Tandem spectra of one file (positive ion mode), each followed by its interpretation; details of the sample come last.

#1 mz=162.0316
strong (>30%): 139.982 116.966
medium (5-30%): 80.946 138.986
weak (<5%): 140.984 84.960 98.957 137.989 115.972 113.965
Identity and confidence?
Likely inorganic or metal-containing ion. (p = 0.80). Elutes at 3.4 min.

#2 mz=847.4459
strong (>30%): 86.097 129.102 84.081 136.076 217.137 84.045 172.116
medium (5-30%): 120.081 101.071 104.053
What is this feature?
Low-mass fragments fit 101.071 C4H9N2O+, 86.097 C5H12N+, 84.081 C5H10N+. Commonly read as 86.097 (leucine or isoleucine immonium), 84.081 (lysine or pipecolate immonium), though other structures fit. Elutes at 4.5 min.

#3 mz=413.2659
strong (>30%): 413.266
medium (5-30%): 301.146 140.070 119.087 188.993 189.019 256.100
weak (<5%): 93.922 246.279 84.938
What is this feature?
[M+Na]+ of C24H38O4; a weak lead is Dioctyl Phthalate, CCCCCCCCOC(=O)c1ccccc1C(=O)OCCCCCCCC or something close to it. Elutes at 5.0 min.

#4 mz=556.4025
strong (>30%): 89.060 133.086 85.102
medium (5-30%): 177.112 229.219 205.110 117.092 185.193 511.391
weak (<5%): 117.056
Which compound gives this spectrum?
Ion formula probably C27H58NO10+. This scan alone may not settle the call. (p = 0.68). Elutes at 6.7 min.
Candidates for C27H54O10 [M+NH4]+, with the chance of each: CCCCCCCCCCCOCCOCCOCCOCCOCCOCCOCCOCC(=O)O, p=28%; not listed, p=72%
Assigned peaks: 511.391 C26H55O9+ (loss of CH3NO); 229.219 C14H29O2+; 185.193 C12H25O+; 177.112 C8H17O4+; 133.086 C6H13O3+; 117.092 C6H13O2+; 117.056 C5H9O3+; 89.060 C4H9O2+; 85.102 C6H13+

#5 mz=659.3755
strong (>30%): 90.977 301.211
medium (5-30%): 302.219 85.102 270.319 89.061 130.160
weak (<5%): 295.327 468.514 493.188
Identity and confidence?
Low-mass fragments fit 130.160 C8H20N+, 89.061 C4H9O2+, 85.102 C6H13+. Elutes at 8.3 min.

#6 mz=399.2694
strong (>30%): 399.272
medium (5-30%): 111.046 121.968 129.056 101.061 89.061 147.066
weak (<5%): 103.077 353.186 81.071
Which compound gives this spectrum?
Low-mass fragments fit 89.061 C4H9O2+, 81.071 C6H9+. Commonly read as 89.061 (polyethylene glycol unit), though other structures fit. Elutes at 8.8 min.

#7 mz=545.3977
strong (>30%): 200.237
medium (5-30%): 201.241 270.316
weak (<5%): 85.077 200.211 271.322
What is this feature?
Ranked ion formulas (unconfirmed): C32H53N2O5+, score 0.12. Elutes at 8.9 min.

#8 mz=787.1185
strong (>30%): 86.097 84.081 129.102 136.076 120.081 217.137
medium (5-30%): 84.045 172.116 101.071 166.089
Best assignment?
Low-mass fragments fit 101.071 C4H9N2O+, 86.097 C5H12N+, 84.081 C5H10N+, 84.045 C4H6NO+. Commonly read as 86.097 (leucine or isoleucine immonium), 84.081 (lysine or pipecolate immonium), 84.045 (glutamate or glutamine fragment), though other structures fit. Elutes at 11.2 min.

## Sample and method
Organism: Homo sapiens
MS platform: Q Exactive
Preparation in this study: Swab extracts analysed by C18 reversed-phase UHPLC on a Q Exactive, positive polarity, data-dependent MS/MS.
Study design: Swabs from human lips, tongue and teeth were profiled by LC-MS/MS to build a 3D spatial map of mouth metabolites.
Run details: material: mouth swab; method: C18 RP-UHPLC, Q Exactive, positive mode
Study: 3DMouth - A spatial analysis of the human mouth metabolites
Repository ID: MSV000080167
